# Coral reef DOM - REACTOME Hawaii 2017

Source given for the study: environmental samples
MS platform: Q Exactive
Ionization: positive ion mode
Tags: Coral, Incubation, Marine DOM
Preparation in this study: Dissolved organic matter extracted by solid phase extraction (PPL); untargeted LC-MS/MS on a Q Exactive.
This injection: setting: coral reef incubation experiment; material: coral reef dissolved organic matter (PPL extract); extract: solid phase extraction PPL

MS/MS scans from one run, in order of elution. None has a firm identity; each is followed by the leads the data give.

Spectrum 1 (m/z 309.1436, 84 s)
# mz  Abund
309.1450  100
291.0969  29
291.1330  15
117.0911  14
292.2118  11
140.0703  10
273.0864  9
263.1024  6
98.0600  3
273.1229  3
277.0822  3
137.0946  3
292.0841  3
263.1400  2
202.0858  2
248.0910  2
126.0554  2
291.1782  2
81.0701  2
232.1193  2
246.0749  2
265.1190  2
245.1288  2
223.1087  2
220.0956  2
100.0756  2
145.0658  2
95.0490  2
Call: Small ions: 126.0554 C6H8NO2+, 117.0911 C6H13O2+, 100.0756 C5H10NO+, 98.0600 C5H8NO+, 95.0490 C6H7O+, 81.0701 C6H9+.

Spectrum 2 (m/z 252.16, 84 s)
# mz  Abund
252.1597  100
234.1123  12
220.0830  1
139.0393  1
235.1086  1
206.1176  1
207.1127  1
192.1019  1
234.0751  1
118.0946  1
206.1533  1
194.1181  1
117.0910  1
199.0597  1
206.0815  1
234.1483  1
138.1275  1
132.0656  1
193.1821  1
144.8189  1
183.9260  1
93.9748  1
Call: Small ions: 139.0393 C7H7O3+, 138.1275 C9H16N+, 132.0656 C5H10NO3+, 117.0910 C6H13O2+.

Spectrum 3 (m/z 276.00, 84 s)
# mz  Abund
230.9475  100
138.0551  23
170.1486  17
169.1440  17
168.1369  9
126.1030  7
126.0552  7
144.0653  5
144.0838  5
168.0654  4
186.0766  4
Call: Not annotated.
